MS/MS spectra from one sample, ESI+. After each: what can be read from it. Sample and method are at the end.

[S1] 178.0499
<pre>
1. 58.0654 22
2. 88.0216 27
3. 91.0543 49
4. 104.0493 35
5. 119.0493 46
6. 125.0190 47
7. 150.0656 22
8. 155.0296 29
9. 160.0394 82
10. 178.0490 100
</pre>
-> Tentative composition C9H8NO3+. Observed at 2.0 min.

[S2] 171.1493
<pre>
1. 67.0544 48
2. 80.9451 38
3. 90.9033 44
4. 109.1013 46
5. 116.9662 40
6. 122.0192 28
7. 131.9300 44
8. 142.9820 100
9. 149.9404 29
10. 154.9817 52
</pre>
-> Ion formula C9H19N2O+; adduct and structure open. This scan alone may not settle the call. Much of the strong signal is not assigned to this ion. Observed at 2.0 min.

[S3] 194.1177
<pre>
1. 58.0654 20 "C3H8N+"
2. 105.0700 9 "C8H9+"
3. 107.0493 17 "C7H7O+"
4. 120.0809 46 "C8H10N+"
5. 135.0442 100 "C8H7O2+"
6. 140.9867 12
7. 148.0756 11 "C9H10NO+"
8. 148.1120 18 "C10H14N+"
9. 152.9865 10
10. 194.1173 100 "precursor"
</pre>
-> C11H16NO2+; most likely C11H15NO2 as [M+H]+. No structure assigned. Confidence 0.82. Observed at 1.8 min.

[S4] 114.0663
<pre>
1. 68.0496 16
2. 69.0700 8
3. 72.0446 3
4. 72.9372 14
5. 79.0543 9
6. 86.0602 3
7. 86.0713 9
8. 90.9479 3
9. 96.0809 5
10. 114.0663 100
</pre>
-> Ion formula C4H8N3O+; adduct and structure open. Observed at 1.8 min.

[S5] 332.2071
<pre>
1. 72.0809 6 "C4H10N+"
2. 84.0445 17 "C4H6NO+"
3. 86.0965 100 "C5H12N+"
4. 102.0550 8 "C4H8NO2+"
5. 132.1020 13 "C6H14NO2+"
6. 173.0921 7
7. 201.0872 7
8. 203.1392 20
9. 243.1341 10
10. 314.0846 12
</pre>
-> Tentative composition C16H30NO6+. This scan alone may not settle the call. Confidence 0.69. Observed at 1.9 min.

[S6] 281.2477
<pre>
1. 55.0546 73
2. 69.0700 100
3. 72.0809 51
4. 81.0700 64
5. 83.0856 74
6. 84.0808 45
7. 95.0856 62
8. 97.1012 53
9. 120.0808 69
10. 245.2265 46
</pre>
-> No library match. No confident formula. Neutral losses: 2 H2O to 245.2265. By mass alone: 97.1012 C7H13+, 95.0856 C7H11+, 83.0856 C6H11+, 81.0700 C6H9+, 72.0809 C4H10N+, 69.0700 C5H9+, 55.0546 C4H7+. Observed at 1.8 min.

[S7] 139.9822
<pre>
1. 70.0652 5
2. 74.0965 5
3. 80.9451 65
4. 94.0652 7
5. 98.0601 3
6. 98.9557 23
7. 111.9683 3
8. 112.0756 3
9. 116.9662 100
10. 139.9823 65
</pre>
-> Reads as inorganic or metal-containing ion. Confidence 0.80. Observed at 2.0 min.

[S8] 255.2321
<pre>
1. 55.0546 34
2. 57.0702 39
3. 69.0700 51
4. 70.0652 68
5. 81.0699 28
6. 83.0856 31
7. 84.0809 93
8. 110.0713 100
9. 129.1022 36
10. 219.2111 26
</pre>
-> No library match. No confident formula. Neutral losses: 2 H2O to 219.2111. By mass alone: 83.0856 C6H11+, 81.0699 C6H9+, 69.0700 C5H9+, 57.0702 C4H9+, 55.0546 C4H7+. Observed at 1.9 min.

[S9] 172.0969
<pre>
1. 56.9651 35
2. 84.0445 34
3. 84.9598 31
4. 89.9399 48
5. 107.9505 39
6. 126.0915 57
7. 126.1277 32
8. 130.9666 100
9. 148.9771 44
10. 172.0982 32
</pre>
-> C8H14NO3+; most likely C8H13NO3 as [M+H]+. No structure assigned. Observed at 1.8 min.

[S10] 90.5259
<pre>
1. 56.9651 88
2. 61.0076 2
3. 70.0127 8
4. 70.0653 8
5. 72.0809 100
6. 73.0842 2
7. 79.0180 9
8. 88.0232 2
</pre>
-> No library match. No confident formula. Observed at 2.0 min.

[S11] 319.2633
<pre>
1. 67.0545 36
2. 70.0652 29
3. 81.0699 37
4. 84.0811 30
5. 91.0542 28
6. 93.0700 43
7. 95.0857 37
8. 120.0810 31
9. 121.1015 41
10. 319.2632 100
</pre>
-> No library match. No confident formula. By mass alone: 121.1015 C9H13+, 95.0857 C7H11+, 93.0700 C7H9+, 91.0542 C7H7+, 84.0811 C5H10N+, 81.0699 C6H9+, 70.0652 C4H8N+, 67.0545 C5H7+. Observed at 1.8 min.

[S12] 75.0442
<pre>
1. 56.9651 11
2. 57.0338 100 "C3H5O+"
3. 58.0291 6
4. 58.0372 3
5. 75.0441 8 "precursor"
</pre>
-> C3H7O2+; most likely C3H6O2 as [M+H]+. No structure assigned. Confidence 0.98. Observed at 1.8 min.
Structure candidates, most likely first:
propionate, CCC(=O)O as [M+H]+ (24%)
Reuterin, O=CCCO as [M+H]+ (13%)
Hydroxyacetone, CC(=O)CO as [M+H]+ (11%)
Glycerol, OCC(O)CO as [M+H-H2O]+ (5%)
something else (47%)

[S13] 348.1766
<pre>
1. 62.0603 26 "C2H8NO+"
2. 70.0652 27 "C4H8N+"
3. 74.0601 76 "C3H8NO+"
4. 84.0445 36 "C4H6NO+"
5. 86.0964 89 "C5H12N+"
6. 129.0661 28 "C5H9N2O2+"
7. 132.1021 44 "C6H14NO2+"
8. 171.0766 33 "C7H11N2O3+"
9. 189.0873 44 "C7H13N2O4+"
10. 217.0821 100 "C8H13N2O5+"
</pre>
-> Tentatively Thr-Asp-Ile, CCC(C)C(NC(=O)C(CC(=O)O)NC(=O)C(N)C(C)O)C(=O)O or a related isomer (C14H25N3O7, [M+H]+). Confidence 0.52. Observed at 1.8 min.
Structure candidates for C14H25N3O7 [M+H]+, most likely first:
Thr-Asp-Ile, CCC(C)C(NC(=O)C(CC(=O)O)NC(=O)C(N)C(C)O)C(=O)O (29%)
Thr-Asp-Leu, CC(C)CC(NC(=O)C(CC(=O)O)NC(=O)C(N)C(C)O)C(=O)O (10%)
something else (61%)

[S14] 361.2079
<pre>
1. 56.0499 22 "C3H6N+"
2. 70.0653 50 "C4H8N+"
3. 72.0810 52 "C4H10N+"
4. 74.0601 100 "C3H8NO+"
5. 84.0446 40 "C4H6NO+"
6. 84.0808 40 "C5H10N+"
7. 86.0965 70 "C5H12N+"
8. 119.0814 32 "C4H11N2O2+"
9. 132.1019 21 "C6H14NO2+"
10. 230.1137 53 "C9H16N3O4+"
</pre>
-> Tentatively Gln-Thr-Leu, CC(C)CC(NC(=O)C(NC(=O)C(N)CCC(N)=O)C(C)O)C(=O)O or a related isomer (C15H28N4O6, [M+H]+). Confidence 0.51. Observed at 1.9 min.
Structure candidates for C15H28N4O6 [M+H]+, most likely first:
Gln-Thr-Leu, CC(C)CC(NC(=O)C(NC(=O)C(N)CCC(N)=O)C(C)O)C(=O)O (30%)
Gln-Thr-Ile, CCC(C)C(NC(=O)C(NC(=O)C(N)CCC(N)=O)C(C)O)C(=O)O (11%)
something else (59%)

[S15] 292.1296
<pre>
1. 60.0447 43 "C2H6NO+"
2. 70.0653 40 "C4H8N+"
3. 72.0809 21 "C4H10N+"
4. 121.0286 47 "C7H5O2+"
5. 146.0602 52 "C9H8NO+"
6. 167.0340 21 "C8H7O4+"
7. 188.0708 100 "C11H10NO2+"
8. 205.0974 47 "C11H13N2O2+"
9. 274.0924 29
10. 292.1295 27 "precursor"
</pre>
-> [M+H]+ of C14H17N3O4; probably NC(CO)C(=O)NC(Cc1c[nH]c2ccccc12)C(=O)O or a near isomer. Likely class: Carboxylic acids and derivatives. Confidence 0.73. Observed at 1.8 min.
Structure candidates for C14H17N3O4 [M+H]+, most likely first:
NC(CO)C(=O)NC(Cc1c[nH]c2ccccc12)C(=O)O (73%)
something else (27%)

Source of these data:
Organism or sample type: Mus musculus
Mass spectrometer: Q Exactive
Study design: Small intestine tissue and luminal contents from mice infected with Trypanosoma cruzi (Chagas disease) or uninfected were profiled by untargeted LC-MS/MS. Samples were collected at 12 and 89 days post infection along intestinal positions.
Health: Chagas disease
Distance from anus: 10 cm
Material: small intestine tissue
Treatment: Trypanosoma cruzi infection
Method: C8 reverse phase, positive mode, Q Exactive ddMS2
Time: 89 days post infection
Setting: ileum
Data set: Mice GIMap Small-Intestine Positive
